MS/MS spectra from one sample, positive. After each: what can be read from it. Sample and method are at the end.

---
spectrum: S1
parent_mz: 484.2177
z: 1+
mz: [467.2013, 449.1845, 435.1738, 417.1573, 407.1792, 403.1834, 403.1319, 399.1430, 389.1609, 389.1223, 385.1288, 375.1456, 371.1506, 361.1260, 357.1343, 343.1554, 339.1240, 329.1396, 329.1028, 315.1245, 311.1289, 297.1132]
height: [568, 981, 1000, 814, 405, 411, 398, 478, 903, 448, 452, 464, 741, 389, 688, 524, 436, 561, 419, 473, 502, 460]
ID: The ion is C23H34NO10+. Retention 5.8 min.

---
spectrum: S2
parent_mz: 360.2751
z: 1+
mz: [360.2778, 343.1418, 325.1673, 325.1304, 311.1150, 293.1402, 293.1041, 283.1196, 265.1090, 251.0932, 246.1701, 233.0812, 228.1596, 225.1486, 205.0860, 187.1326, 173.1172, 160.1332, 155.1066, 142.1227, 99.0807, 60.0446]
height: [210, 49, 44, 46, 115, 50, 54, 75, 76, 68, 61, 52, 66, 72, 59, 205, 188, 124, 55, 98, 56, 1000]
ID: C19H38NO5+; most likely C19H37NO5 as [M+H]+. No structure assigned. Estimated probability 0.84. Retention 6.0 min.
Annotated peaks: 60.0446: C2H6NO+; 99.0807: C6H11O+; 142.1227: C8H16NO+; 155.1066: C9H15O2+; 160.1332: C8H18NO2+; 173.1172: C9H17O3+; 187.1326: C10H19O3+; 228.1596: C12H22NO3+; 246.1701: C12H24NO4+; 360.2778: C19H38NO5+ (precursor)

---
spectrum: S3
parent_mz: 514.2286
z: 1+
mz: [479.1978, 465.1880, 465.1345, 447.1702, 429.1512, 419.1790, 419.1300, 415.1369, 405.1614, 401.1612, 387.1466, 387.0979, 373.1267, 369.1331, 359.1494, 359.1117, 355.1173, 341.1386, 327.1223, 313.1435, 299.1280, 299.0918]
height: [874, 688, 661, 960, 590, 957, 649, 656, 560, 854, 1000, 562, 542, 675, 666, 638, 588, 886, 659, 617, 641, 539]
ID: The ion is C24H36NO11+. This scan alone may not settle the call. Some main peaks are unassigned, so the spectrum may be mixed. Retention 5.9 min.

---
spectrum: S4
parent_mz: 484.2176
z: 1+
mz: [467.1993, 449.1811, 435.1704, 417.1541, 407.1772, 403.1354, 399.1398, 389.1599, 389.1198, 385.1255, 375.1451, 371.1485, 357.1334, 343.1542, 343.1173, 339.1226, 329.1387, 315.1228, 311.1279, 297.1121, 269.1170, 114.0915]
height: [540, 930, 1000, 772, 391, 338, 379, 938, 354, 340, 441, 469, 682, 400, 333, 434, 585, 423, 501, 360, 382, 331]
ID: The ion is C23H34NO10+. Retention 6.1 min.

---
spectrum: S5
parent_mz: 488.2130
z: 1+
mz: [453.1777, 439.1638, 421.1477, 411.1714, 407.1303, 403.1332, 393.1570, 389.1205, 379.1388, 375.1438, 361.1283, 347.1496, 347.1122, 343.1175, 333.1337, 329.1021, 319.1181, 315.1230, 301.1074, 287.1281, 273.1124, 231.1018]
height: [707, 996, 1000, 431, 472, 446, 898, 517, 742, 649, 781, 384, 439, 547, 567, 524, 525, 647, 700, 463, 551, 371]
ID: Tentative composition C22H34NO11+. Retention 6.0 min.

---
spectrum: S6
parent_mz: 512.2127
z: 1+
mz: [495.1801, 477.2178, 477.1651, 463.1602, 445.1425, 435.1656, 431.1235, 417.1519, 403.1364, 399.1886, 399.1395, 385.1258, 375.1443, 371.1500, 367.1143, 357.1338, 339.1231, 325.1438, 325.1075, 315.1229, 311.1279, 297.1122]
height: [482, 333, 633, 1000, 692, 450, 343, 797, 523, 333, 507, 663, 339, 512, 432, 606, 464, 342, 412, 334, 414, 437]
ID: Tentative composition C24H34NO11+. Retention 6.0 min.

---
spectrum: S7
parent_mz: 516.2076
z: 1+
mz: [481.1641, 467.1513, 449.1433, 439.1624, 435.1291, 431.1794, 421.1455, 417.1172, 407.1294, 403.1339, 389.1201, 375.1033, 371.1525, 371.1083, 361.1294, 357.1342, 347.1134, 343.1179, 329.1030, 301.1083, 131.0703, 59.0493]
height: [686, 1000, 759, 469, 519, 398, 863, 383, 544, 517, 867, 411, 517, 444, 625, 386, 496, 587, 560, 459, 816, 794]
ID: Tentative composition C23H34NO12+. Retention 5.9 min.

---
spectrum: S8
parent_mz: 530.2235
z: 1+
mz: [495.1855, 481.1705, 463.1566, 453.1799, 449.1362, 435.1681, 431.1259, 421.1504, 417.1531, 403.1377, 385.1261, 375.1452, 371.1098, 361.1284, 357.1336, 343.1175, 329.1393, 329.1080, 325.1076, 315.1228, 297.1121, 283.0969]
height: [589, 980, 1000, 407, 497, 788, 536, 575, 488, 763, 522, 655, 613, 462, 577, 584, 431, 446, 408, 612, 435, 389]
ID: Tentative composition C24H36NO12+. Retention 6.2 min.

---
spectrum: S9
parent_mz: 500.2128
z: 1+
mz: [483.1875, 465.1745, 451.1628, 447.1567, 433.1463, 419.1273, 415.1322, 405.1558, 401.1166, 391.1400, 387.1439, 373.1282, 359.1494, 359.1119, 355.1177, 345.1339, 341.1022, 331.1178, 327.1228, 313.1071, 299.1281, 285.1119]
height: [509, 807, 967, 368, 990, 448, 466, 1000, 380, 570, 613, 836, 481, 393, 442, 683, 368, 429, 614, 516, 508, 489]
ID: The ion is C23H34NO11+. Retention 5.8 min.

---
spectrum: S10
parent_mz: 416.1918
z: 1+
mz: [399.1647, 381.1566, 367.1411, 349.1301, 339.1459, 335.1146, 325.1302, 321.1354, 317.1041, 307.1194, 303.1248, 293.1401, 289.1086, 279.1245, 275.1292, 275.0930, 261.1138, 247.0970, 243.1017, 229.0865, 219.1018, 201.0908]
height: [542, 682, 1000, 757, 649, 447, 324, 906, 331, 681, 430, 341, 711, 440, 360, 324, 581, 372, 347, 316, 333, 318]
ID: The ion is C19H30NO9+. This scan alone may not settle the call. Retention 6.0 min.

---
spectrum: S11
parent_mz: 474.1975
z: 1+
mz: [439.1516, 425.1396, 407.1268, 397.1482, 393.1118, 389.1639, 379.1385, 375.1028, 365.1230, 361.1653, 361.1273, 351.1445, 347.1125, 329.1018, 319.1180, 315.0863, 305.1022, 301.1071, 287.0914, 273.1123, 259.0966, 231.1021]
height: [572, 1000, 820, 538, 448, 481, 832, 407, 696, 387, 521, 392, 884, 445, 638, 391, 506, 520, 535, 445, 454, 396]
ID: The ion is C21H32NO11+. Estimated probability 0.97. Retention 5.8 min.
Annotated peaks: 231.1021: C14H15O3+; 259.0966: C15H15O4+; 329.1018: C18H17O6+; 347.1125: C18H19O7+; 351.1445: C18H23O7+; 361.1273: C19H21O7+; 361.1653: C20H25O6+; 365.1230: C18H21O8+; 379.1385: C19H23O8+; 397.1482: C19H25O9+

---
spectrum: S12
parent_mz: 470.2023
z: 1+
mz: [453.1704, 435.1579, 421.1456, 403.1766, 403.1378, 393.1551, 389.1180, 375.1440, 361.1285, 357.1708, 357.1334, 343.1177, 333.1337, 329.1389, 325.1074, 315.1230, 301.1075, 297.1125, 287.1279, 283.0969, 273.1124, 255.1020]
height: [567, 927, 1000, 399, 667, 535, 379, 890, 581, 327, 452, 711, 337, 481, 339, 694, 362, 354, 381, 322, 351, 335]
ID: The ion is C22H32NO10+. Estimated probability 1.00. Retention 6.2 min.
Annotated peaks: 255.1020: C16H15O3+; 273.1124: C16H17O4+; 287.1279: C17H19O4+; 325.1074: C19H17O5+; 329.1389: C19H21O5+; 333.1337: C18H21O6+; 343.1177: C19H19O6+; 357.1334: C20H21O6+; 357.1708: C21H25O5+; 361.1285: C19H21O7+; 375.1440: C20H23O7+; 393.1551: C20H25O8+; 403.1378: C21H23O8+

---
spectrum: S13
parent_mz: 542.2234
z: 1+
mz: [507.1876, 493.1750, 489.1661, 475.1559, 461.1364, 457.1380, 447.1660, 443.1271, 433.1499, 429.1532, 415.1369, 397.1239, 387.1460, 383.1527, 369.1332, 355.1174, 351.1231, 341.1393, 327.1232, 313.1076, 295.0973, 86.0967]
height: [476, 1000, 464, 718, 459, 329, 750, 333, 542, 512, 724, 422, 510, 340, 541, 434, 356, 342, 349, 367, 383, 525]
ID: Mass differences fit H2O + NH3 to 507.1876. By mass alone: 86.0967 C5H12N+. Commonly read as 86.0967 (leucine or isoleucine immonium), though other structures fit. Retention 5.9 min.

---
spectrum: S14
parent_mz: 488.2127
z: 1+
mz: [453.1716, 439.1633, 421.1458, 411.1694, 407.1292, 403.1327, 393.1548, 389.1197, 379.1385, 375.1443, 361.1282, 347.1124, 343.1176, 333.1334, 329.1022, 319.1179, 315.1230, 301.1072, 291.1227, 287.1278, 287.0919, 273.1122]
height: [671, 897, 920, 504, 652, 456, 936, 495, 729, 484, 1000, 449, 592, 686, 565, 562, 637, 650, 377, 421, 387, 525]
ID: C22H34NO11+; most likely C22H30O11 as [M+NH4]+. No structure assigned. Retention 6.1 min.

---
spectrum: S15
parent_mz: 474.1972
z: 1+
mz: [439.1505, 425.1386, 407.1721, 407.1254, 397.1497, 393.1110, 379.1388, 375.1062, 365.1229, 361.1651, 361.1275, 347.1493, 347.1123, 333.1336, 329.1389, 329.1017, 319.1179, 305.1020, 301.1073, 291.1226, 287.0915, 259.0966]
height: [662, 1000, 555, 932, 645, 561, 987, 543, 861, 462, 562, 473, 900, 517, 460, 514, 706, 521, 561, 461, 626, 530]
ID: The ion is C21H32NO11+. Estimated probability 0.97. Retention 5.9 min.
Annotated peaks: 259.0966: C15H15O4+; 291.1226: C16H19O5+; 329.1017: C18H17O6+; 329.1389: C19H21O5+; 333.1336: C18H21O6+; 347.1123: C18H19O7+; 347.1493: C19H23O6+; 361.1275: C19H21O7+; 361.1651: C20H25O6+; 365.1229: C18H21O8+; 375.1062: C19H19O8+; 379.1388: C19H23O8+; 397.1497: C19H25O9+

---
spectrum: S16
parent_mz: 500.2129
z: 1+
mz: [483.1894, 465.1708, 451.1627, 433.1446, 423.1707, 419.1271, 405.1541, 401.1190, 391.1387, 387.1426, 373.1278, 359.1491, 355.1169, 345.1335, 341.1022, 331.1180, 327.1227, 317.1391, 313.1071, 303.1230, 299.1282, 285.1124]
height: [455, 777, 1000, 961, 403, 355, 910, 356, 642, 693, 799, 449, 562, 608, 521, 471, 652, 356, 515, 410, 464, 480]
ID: The ion is C23H34NO11+. Retention 5.9 min.

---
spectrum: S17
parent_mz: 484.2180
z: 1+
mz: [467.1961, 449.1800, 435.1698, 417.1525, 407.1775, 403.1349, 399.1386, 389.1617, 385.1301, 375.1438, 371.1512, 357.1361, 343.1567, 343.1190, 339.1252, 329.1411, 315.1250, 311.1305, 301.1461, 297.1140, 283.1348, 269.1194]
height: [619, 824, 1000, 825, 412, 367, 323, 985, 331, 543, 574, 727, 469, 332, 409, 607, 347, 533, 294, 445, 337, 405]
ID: The ion is C23H34NO10+. Retention 6.2 min.

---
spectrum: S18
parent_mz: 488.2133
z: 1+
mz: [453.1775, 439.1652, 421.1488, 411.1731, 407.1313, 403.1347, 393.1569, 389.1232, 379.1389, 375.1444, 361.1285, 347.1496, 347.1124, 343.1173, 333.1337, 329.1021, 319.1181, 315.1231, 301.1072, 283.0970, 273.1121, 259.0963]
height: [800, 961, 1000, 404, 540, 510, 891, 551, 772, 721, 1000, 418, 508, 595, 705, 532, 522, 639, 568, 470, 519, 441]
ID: Tentative composition C22H34NO11+. Estimated probability 0.78. Retention 5.9 min.
Annotated peaks: 259.0963: C15H15O4+; 343.1173: C19H19O6+; 347.1496: C19H23O6+; 361.1285: C19H21O7+; 375.1444: C20H23O7+; 379.1389: C19H23O8+; 389.1232: C20H21O8+; 421.1488: C21H25O9+; 453.1775: C22H29O10+

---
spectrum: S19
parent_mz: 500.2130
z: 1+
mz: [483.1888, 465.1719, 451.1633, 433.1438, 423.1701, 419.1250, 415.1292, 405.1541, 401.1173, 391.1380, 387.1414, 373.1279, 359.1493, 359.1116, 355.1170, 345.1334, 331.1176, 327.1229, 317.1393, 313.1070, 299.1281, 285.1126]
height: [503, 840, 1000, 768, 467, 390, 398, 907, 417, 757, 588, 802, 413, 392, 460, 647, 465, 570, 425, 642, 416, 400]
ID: The ion is C23H34NO11+. Retention 6.0 min.

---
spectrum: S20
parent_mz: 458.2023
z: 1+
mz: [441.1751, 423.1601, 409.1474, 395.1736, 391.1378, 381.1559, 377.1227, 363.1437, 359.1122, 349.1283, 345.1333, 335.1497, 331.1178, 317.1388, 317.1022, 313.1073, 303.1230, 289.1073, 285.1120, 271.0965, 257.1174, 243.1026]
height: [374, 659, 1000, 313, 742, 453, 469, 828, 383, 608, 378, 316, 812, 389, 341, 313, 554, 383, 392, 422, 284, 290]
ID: C21H32NO10+; most likely C21H28O10 as [M+NH4]+. No structure assigned. Estimated probability 0.97. Retention 6.2 min.
Annotated peaks: 243.1026: C15H15O3+; 313.1073: C18H17O5+; 317.1388: C18H21O5+; 331.1178: C18H19O6+; 335.1497: C18H23O6+; 345.1333: C19H21O6+; 349.1283: C18H21O7+; 359.1122: C19H19O7+; 363.1437: C19H23O7+; 377.1227: C19H21O8+; 381.1559: C19H25O8+; 391.1378: C20H23O8+; 441.1751: C21H29O10+

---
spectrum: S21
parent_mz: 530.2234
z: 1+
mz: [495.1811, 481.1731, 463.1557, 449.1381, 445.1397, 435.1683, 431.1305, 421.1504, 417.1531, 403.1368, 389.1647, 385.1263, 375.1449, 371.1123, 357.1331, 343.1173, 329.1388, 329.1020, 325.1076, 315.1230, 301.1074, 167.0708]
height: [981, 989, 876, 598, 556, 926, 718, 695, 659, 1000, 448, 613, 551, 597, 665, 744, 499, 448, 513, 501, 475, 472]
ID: Tentative composition C24H36NO12+. Another ion of the same compound would help confirm this. Retention 6.1 min.

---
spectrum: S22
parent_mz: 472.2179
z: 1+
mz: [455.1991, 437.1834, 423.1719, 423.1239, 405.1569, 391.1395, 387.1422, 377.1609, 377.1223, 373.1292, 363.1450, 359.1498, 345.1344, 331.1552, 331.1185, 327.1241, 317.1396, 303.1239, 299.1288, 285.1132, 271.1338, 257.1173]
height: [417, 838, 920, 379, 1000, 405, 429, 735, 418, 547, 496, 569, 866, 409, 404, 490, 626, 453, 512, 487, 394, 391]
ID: The ion is C22H34NO10+. Retention 6.0 min.

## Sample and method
Listed for the study as a whole: environmental samples, Synechococcus
Instrument: Q Exactive
Sample metadata: method: positive mode, Q Exactive, MS2 DDA; material: marine DOM extract with 45 ug/mL algae extract added
Title: DOM LCMS Interlab Ring Trial - Lab 2
